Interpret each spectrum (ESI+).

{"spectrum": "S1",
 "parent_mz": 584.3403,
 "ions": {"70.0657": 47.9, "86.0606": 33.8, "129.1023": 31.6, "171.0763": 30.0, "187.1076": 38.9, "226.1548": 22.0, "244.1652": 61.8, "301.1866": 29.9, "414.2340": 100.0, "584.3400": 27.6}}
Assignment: Fragments with one fitting formula: 171.0763 C7H11N2O3+, 129.1023 C6H13N2O+, 86.0606 C4H8NO+. Energy setting: 35.

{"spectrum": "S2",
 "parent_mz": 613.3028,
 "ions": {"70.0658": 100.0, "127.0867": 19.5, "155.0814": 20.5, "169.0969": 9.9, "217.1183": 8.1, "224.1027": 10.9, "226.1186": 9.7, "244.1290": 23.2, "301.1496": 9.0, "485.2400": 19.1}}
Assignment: Likely formula C26H41N7O10 ([M+H]+, ion C26H42N7O10+). What was isolated is the M+1 isotope of that ion. (p = 0.74). Energy setting: 35.

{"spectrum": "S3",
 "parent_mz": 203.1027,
 "ions": {"70.0658": [100.0, "C4H8N+"], "84.9602": 3.1, "119.0017": 3.8, "203.1023": [12.1, "C8H15N2O4+ precursor"]}}
Assignment: Ion formula probably C8H15N2O4+. (p = 0.87). Energy setting: 35.

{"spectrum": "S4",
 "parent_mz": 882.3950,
 "ions": {"70.0658": [95.6, "C4H8N+"], "84.0450": [14.1, "C4H6NO+"], "86.0607": [16.8, "C4H8NO+"], "127.0868": [39.3, "C6H11N2O+"], "155.0815": [36.3, "C7H11N2O2+"], "189.0871": [74.8, "C7H13N2O4+"], "266.1138": [19.0, "C12H16N3O4+"], "286.1395": [100.0, "C12H20N3O5+"], "337.1505": 14.3, "394.1753": [14.1, "C20H22N6O3+•"]}}
Assignment: Ion formula probably C36H56N11O15+. (p = 0.59). Energy setting: 35.

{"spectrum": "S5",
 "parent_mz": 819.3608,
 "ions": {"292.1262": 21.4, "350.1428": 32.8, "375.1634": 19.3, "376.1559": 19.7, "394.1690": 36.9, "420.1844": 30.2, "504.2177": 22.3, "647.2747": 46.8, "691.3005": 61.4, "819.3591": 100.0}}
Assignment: Likely formula C33H52N10O13 ([M+Na]+, ion C33H52N10NaO13+). This ion alone may not settle the call. (p = 0.70). Energy setting: 35.

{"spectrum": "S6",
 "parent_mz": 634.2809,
 "ions": {"70.0658": [36.9, "C4H8N+"], "86.0606": [22.1, "C4H8NO+"], "260.1602": 12.3, "376.1584": 19.0, "422.1641": 27.4, "430.2292": 17.2, "519.2166": [45.6, "C21H32N6NaO8+"], "563.2429": [34.3, "C23H36N6NaO9+ loss of C3H5NO"], "590.2535": 26.5, "634.2791": [100.0, "C26H41N7NaO10+ precursor"]}}
Assignment: Likely formula C26H41N7O10 ([M+Na]+, ion C26H41N7NaO10+). Likely class: Polypeptides. This ion alone may not settle the call. (p = 0.77). Energy setting: 35.

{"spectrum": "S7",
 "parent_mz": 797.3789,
 "ions": {"70.0658": [100.0, "C4H8N+"], "86.0606": [22.5, "C4H8NO+"], "127.0867": [30.0, "C6H11N2O+"], "147.0763": [26.3, "C5H11N2O3+"], "155.0814": [35.7, "C7H11N2O2+"], "171.0763": [30.1, "C7H11N2O3+"], "244.1289": [67.5, "C10H18N3O4+"], "301.1503": 20.4, "398.2023": [49.3, "C16H32NO10+"], "639.3085": [20.3, "C24H45N7O13+•"]}}
Assignment: Likely formula C33H52N10O13 ([M+H]+, ion C33H53N10O13+). (p = 0.73). Energy setting: 35.

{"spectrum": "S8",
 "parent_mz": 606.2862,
 "ions": {"70.0658": [11.6, "C4H8N+"], "211.0689": [5.0, "C7H12N2NaO4+"], "308.1210": [13.4, "C9H18N5O7+"], "379.1582": 13.4, "381.1744": 10.4, "392.1899": 13.4, "438.1953": 24.9, "478.2267": 18.2, "535.2480": [71.5, "C22H36N6NaO8+ loss of C3H5NO"], "606.2843": [100.0, "C25H41N7NaO9+ precursor"]}}
Assignment: Ion formula probably C25H41N7NaO9+. (p = 0.60). Energy setting: 35.
